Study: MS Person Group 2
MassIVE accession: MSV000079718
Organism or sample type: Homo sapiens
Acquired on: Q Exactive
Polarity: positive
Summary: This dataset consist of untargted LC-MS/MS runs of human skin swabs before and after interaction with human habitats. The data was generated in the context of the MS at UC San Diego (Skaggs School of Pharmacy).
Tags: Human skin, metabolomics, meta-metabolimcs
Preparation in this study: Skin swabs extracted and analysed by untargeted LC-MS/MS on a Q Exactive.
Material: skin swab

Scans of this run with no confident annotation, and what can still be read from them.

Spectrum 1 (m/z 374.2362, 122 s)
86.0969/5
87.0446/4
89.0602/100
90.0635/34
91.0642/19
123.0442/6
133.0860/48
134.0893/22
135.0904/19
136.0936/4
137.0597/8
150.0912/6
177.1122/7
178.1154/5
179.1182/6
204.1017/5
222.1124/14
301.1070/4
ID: Small ions: 150.0912 C9H12NO+, 133.0860 C6H13O3+, 123.0442 C7H7O2+, 89.0602 C4H9O2+. Often a marker: 133.0860 (polyethylene glycol unit), 89.0602 (polyethylene glycol unit); isomers are possible. No confident formula. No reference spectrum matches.

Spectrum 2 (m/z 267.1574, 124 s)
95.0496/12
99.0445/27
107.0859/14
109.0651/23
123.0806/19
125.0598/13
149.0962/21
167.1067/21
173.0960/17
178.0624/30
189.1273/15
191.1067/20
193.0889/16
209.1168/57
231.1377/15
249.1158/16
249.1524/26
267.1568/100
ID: Losses from the precursor: 2 H2O to 231.1377. Small ions: 149.0962 C10H13O+, 125.0598 C7H9O2+, 109.0651 C7H9O+, 99.0445 C5H7O2+. No confident formula. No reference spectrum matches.

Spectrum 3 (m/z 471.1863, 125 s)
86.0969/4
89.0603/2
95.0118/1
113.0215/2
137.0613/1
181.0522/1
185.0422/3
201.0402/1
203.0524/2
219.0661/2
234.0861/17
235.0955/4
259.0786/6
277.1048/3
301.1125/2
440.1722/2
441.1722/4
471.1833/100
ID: Small ions: 89.0603 C4H9O2+, 86.0969 C5H12N+. No confident formula. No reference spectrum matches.

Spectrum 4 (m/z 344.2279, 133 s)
85.0289/17 <C4H5O2+>
86.0970/9
87.0446/5 <C4H7O2+>
89.0602/90 <C4H9O2+>
90.0635/5
107.0495/100 <C7H7O+>
127.0391/6 <C6H7O3+>
133.0860/66 <C6H13O3+>
134.0893/6
145.0494/7 <C6H9O4+ (C8H25NO4 lost)>
149.0961/43 <C10H13O+ (C4H21NO7 lost)>
173.0598/6
177.1121/16 <C8H17O4+ (C6H17NO4 lost)>
181.0495/7
182.0528/7
215.1066/6
327.2010/32 <C14H31O8+ (NH3 lost)>
328.2049/7
ID: [M+NH4]+ of C14H30O8; best candidate, uncertain: heptaethylene glycol, OCCOCCOCCOCCOCCOCCOCCO. Confidence 0.64.
Ranked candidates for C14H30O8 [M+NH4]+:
  heptaethylene glycol, OCCOCCOCCOCCOCCOCCOCCO (64%)
  something else (36%)

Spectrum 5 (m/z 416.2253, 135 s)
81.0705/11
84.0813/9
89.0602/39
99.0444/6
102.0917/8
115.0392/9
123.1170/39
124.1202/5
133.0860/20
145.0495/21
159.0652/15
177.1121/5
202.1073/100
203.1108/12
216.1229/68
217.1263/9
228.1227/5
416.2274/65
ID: Small ions: 133.0860 C6H13O3+, 123.1170 C9H15+, 115.0392 C5H7O3+, 102.0917 C5H12NO+, 99.0444 C5H7O2+, 89.0602 C4H9O2+, 84.0813 C5H10N+, 81.0705 C6H9+. Often a marker: 133.0860 (polyethylene glycol unit), 89.0602 (polyethylene glycol unit); isomers are possible. No confident formula. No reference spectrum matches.

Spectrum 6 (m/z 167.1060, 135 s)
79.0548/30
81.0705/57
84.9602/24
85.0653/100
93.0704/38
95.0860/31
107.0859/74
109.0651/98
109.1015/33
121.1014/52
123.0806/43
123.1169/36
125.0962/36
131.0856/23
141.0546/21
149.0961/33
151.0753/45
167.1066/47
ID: Losses from the precursor: H2O to 149.0961, CO2 to 123.1169, CH2O2 to 121.1014, C2H4O2 to 107.0859. Tentative formulas, best first: C10H15O2+, score 0.86. Under C10H15O2+: peaks explained: 151.0753 C9H11O2+, 149.0961 C10H13O+, 131.0856 C10H11+, 123.1169 C9H15+, 121.1014 C9H13+, 109.1015 C8H13+, 109.0651 C7H9O+, 107.0859 C8H11+, 95.0860 C7H11+, 93.0704 C7H9+, 85.0653 C5H9O+, 81.0705 C6H9+, 79.0548 C6H7+. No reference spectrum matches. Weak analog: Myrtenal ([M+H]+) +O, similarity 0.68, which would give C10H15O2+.

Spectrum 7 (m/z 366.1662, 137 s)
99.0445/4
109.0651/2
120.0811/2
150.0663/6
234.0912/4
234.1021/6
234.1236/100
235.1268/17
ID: Losses from the precursor: C5H8O4 to 234.1236. Tentative formulas, best first: C17H24N3O6+, score 0.25. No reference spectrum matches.

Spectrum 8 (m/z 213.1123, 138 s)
83.0861/34 <C6H11+ (C5H6O4 lost)>
93.0704/16 <C7H9+ (C4H8O4 lost)>
95.0860/47 <C7H11+ (C4H6O4 lost)>
107.0495/33 <C7H7O+ (C4H10O3 lost)>
109.1015/23 <C8H13+ (C3H4O4 lost)>
111.0807/25 <C7H11O+ (C4H6O3 lost)>
135.0805/17
137.0961/26 <C9H13O+ (C2H4O3 lost)>
154.1226/100
155.1066/31 <C9H15O2+ (C2H2O2 lost)>
157.0859/15 <C8H13O3+ (C3H4O lost)>
163.0753/30 <C10H11O2+ (CH6O2 lost)>
167.0703/87 <C9H11O3+ (C2H6O lost)>
168.0743/10
172.1331/40
175.0965/25 <C8H15O4+ (C3H2 lost)>
195.1034/21
213.1123/89 <precursor>
ID: The ion is C11H17O4+. Confidence 0.98.
Ranked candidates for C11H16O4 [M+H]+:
  8-oxo-8-prop-2-ynoxyoctanoic acid, C#CCOC(=O)CCCCCCC(=O)O (20%)
  something else (80%)

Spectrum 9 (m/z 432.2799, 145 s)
86.0970/2
87.0446/6 <C4H7O2+>
89.0602/100 <C4H9O2+>
90.0635/5
107.0707/2
131.0703/2
133.0860/70 <C6H13O3+>
134.0894/6
177.1121/20 <C8H17O4+>
178.1155/3
221.1381/4
303.0858/2
327.2002/2
371.2279/2
415.2538/19 <C18H39O10+ (NH3 lost)>
416.2571/5
ID: [M+NH4]+ of C18H38O10, probably Nonaethylene glycol, OCCOCCOCCOCCOCCOCCOCCOCCOCCO. Class: Organooxygen compounds. Confidence 0.87.
Ranked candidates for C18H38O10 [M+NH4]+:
  Nonaethylene glycol, OCCOCCOCCOCCOCCOCCOCCOCCOCCO (87%)
  something else (13%)

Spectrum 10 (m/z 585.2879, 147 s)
86.0614/1
86.0978/1
137.0612/1
151.0390/1 <C8H7O3+>
167.0701/1 <C9H11O3+>
181.0495/7 <C9H9O4+>
184.0735/1 <C9H12O4+•>
191.0730/1
585.2881/100 <precursor>
ID: [M+K]+ of C24H50O13, probably dodecaethylene glycol, OCCOCCOCCOCCOCCOCCOCCOCCOCCOCCOCCOCCO. Class: Organooxygen compounds. This ion alone may not settle the call. Confidence 0.76.

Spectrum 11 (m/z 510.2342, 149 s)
85.0289/9 <C4H5O2+>
151.0390/24 <C8H7O3+>
181.0494/13 <C9H9O4+>
199.0752/10 <C13H11O2+>
211.0753/39 <C14H11O2+>
235.0755/17 <C16H11O2+>
237.0908/37 <C16H13O2+>
249.0905/18 <C17H13O2+>
253.0854/49 <C16H13O3+>
253.1217/15 <C17H17O2+>
254.0889/12
259.1117/18 <C19H15O+>
277.1220/93 <C19H17O2+>
278.1254/23
295.1326/100
296.1359/26
313.1431/37 <C19H21O4+ (C6H15NO6 lost)>
314.1467/9
ID: Ion C25H36NO10+, likely [M+NH4]+ of C25H32O10; structure open. Confidence 1.00.

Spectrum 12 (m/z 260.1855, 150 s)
99.0444/9 <C5H7O2+ (C8H19NO2 lost)>
107.0858/13 <C8H11+ (C5H15NO4 lost)>
109.1015/22 <C8H13+ (C5H13NO4 lost)>
123.0806/14
125.0962/35
127.1118/22 <C8H15O+ (C5H11NO3 lost)>
143.1066/100 <C8H15O2+ (C5H11NO2 lost)>
144.1099/12
151.1116/11 <C10H15O+ (C3H11NO3 lost)>
179.1065/17 <C11H15O2+ (C2H11NO2 lost)>
183.1015/34 <C10H15O3+ (C3H11NO lost)>
207.1015/53
207.1370/13
208.1048/9
209.1534/21
225.1119/15
227.1639/31
243.1222/32
ID: Ion C13H26NO4+, likely [M+NH4]+ of C13H22O4; structure open. Confidence 0.90.

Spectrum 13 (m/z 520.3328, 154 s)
85.0289/5 <C4H5O2+>
87.0445/10 <C4H7O2+>
89.0602/100 <C4H9O2+>
90.0635/5
97.0288/5 <C5H5O2+>
119.0857/7 <C9H11+>
133.0860/68 <C6H13O3+>
133.1007/12 <C10H13+>
134.0893/6
175.1480/24 <C13H19+>
177.1120/21 <C8H17O4+>
181.0494/9 <C9H9O4+>
193.1585/7 <C13H21O+>
211.1690/15 <C13H23O2+>
237.0908/7 <C16H13O2+>
279.1013/13
297.1117/79
503.3056/9 <C22H47O12+ (NH3 lost)>
ID: [M+NH4]+ of C22H46O12, probably undecaethylene glycol, OCCOCCOCCOCCOCCOCCOCCOCCOCCOCCOCCO. Class: Organooxygen compounds. Confidence 0.82.
Ranked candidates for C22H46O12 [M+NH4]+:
  undecaethylene glycol, OCCOCCOCCOCCOCCOCCOCCOCCOCCOCCOCCO (82%)
  something else (18%)

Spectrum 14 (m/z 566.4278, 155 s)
96.0812/11 <C6H10N+>
113.1076/5 <C6H13N2+>
114.0916/41 <C6H12NO+>
209.1647/35 <C12H21N2O+>
210.1682/5
226.1912/11 <C12H24N3O+>
227.1753/4 <C12H23N2O2+>
228.1592/14 <C12H22NO3+>
322.2484/27 <C18H32N3O2+>
323.2531/5
339.2753/7 <C18H35N4O2+>
341.2422/6
435.3325/18 <C24H43N4O3+ (C6H13NO2 lost)>
436.3360/7
453.3430/5 <C24H45N4O4+ (C6H11NO lost)>
548.4164/40 <C30H54N5O4+ (H2O lost)>
549.4197/17
566.4270/100 <precursor>
ID: [M+H]+ of C30H55N5O5; best candidate, uncertain: O=C1CCCCCNC(=O)CCCCCNC(=O)CCCCCNC(=O)CCCCCNC(=O)CCCCCN1. Confidence 0.57.
Ranked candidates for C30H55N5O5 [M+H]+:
  O=C1CCCCCNC(=O)CCCCCNC(=O)CCCCCNC(=O)CCCCCNC(=O)CCCCCN1 (57%)
  something else (43%)

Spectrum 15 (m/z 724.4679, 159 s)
87.0446/16 <C4H7O2+>
89.0602/100 <C4H9O2+>
90.0634/5
107.0706/2
131.0704/5 <C6H11O3+>
133.0860/74 <C6H13O3+>
134.0892/5
137.0598/2
175.0964/4
177.1120/23 <C8H17O4+>
178.1156/2
181.0494/5 <C9H9O4+>
221.1384/4
679.4102/6 <C30H63O16+ (C2H7N lost)>
680.4160/3
724.4689/11 <precursor>
ID: Ion formula probably C32H70NO16+. Confidence 0.59.
Ranked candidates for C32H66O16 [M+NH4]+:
  OCCOCCOCCOCCOCCOCCOCCOCCCCOCCOCCOCCOCCOCCOCCOCCO (in silico) (11%)
  CCOCCOCCOCCOCCOCCOCCOCCOCCOCCOCCOCCOCCOCCOCCOCCO (4%)
  something else (85%)

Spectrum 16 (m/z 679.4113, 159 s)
87.0446/19 <C4H7O2+>
89.0602/100 <C4H9O2+>
90.0636/4
103.0393/8 <C4H7O3+>
107.0706/2
131.0703/5 <C6H11O3+>
133.0860/59 <C6H13O3+>
134.0893/4
137.0597/3
175.0966/3
177.1121/13 <C8H17O4+>
ID: [M+H]+ of C30H62O16, probably HO-PEG15-OH, OCCOCCOCCOCCOCCOCCOCCOCCOCCOCCOCCOCCOCCOCCOCCO. Class: Organooxygen compounds. Confidence 0.86.
Ranked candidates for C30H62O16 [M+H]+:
  HO-PEG15-OH, OCCOCCOCCOCCOCCOCCOCCOCCOCCOCCOCCOCCOCCOCCOCCO (86%)
  something else (14%)

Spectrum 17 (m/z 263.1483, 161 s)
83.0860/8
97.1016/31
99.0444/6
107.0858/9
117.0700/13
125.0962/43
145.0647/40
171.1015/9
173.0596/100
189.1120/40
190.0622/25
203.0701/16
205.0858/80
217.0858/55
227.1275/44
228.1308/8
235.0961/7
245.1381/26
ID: The ion is C12H23O6+. Some main peaks are unassigned, so the spectrum may be mixed.

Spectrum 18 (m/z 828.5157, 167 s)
87.0446/23 <C4H7O2+>
89.0603/100 <C4H9O2+>
90.0635/5
107.0707/2
117.0912/2
131.0704/6 <C6H11O3+>
133.0860/62 <C6H13O3+>
134.0893/5
175.0967/4 <C8H15O4+>
177.1121/18 <C8H17O4+>
221.1383/3
ID: [M+NH4]+ of C36H74O19, probably OCCOCCOCCOCCOCCOCCOCCOCCOCCOCCOCCOCCOCCOCCOCCOCCOCCOCCO. Class: Organooxygen compounds. Confidence 0.70.
Ranked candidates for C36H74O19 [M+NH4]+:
  OCCOCCOCCOCCOCCOCCOCCOCCOCCOCCOCCOCCOCCOCCOCCOCCOCCOCCO (70%)
  something else (30%)

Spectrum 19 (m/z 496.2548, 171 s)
107.0495/100 <C7H7O+>
108.0528/9
121.0650/3
133.0648/19 <C9H9O+>
134.0681/2
145.0648/2
147.0804/10 <C10H11O+>
161.0960/5 <C11H13O+>
181.0495/3
187.1117/23 <C13H15O+>
188.1150/4
281.1534/18
282.1566/4
299.1638/4
ID: Tentatively OCC1OC(OC(CCc2ccc(O)cc2)CC(O)CCc2ccc(O)cc2)C(O)C(O)C1O or a related isomer (C25H34O9, [M+NH4]+). Confidence 0.52.
Ranked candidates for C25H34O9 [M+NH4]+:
  OCC1OC(OC(CCc2ccc(O)cc2)CC(O)CCc2ccc(O)cc2)C(O)C(O)C1O (52%)
  OCC1OC(OC(CCc2ccc(O)cc2)C(O)CCCc2ccc(O)cc2)C(O)C(O)C1O (6%)
  something else (42%)

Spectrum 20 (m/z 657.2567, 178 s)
81.0340/2
140.0467/3
155.0701/5 <C8H11O3+>
181.0494/100 <C9H9O4+>
182.0527/10
199.0598/7 <C9H11O5+>
279.1375/2
325.0910/4 <C15H17O8+>
343.1017/5 <C15H19O9+>
ID: Ion formula probably C34H41O13+. Confidence 0.83.

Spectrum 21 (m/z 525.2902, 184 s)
89.0602/5 <C4H9O2+>
95.0495/2 <C6H7O+>
99.0446/2 <C5H7O2+>
103.0394/2 <C4H7O3+>
107.0860/2 <C8H11+>
109.0663/2
121.0667/2
123.0807/1
125.0963/2
133.0861/3 <C6H13O3+>
137.0596/2 <C8H9O2+>
149.0981/1
163.0774/1
165.0930/1
167.0727/2
181.0496/13 <C9H9O4+>
195.1410/1
525.2890/100 <precursor>
ID: [M+Na]+ of C22H46O12, probably undecaethylene glycol, OCCOCCOCCOCCOCCOCCOCCOCCOCCOCCOCCO. Class: Organooxygen compounds. This ion alone may not settle the call. Confidence 0.83.

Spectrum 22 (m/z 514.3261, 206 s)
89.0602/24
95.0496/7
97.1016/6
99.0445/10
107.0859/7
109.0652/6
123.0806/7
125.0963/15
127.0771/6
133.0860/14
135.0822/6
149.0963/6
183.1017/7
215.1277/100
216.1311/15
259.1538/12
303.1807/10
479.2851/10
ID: Small ions: 149.0963 C10H13O+, 133.0860 C6H13O3+, 109.0652 C7H9O+, 107.0859 C8H11+, 99.0445 C5H7O2+, 97.1016 C7H13+, 95.0496 C6H7O+, 89.0602 C4H9O2+. Often a marker: 89.0602 (polyethylene glycol unit); isomers are possible. No confident formula. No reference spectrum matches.

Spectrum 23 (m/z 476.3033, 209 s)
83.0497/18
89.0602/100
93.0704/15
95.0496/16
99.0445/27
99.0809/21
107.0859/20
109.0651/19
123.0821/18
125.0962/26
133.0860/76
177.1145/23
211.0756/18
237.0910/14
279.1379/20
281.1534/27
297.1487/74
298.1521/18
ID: Small ions: 133.0860 C6H13O3+, 109.0651 C7H9O+, 107.0859 C8H11+, 99.0809 C6H11O+, 99.0445 C5H7O2+, 95.0496 C6H7O+, 93.0704 C7H9+, 89.0602 C4H9O2+, 83.0497 C5H7O+. Often a marker: 133.0860 (polyethylene glycol unit), 89.0602 (polyethylene glycol unit); isomers are possible. No confident formula. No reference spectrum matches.

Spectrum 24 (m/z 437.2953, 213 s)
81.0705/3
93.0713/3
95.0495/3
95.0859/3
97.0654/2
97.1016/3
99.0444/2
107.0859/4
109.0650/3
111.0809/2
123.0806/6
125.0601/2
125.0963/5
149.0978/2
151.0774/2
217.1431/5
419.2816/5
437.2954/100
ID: Small ions: 125.0601 C7H9O2+, 111.0809 C7H11O+, 109.0650 C7H9O+, 107.0859 C8H11+, 99.0444 C5H7O2+, 97.1016 C7H13+, 97.0654 C6H9O+, 95.0859 C7H11+, 95.0495 C6H7O+, 81.0705 C6H9+. No confident formula. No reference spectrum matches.

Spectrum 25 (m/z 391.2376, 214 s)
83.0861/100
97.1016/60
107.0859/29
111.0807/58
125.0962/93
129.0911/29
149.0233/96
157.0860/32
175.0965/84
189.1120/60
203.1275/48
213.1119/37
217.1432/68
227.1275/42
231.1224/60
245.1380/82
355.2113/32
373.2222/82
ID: Small ions: 157.0860 C8H13O3+, 129.0911 C7H13O2+, 111.0807 C7H11O+, 107.0859 C8H11+, 97.1016 C7H13+, 83.0861 C6H11+. Tentative formulas, best first: C17H35N4O4S+, score 0.16. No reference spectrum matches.
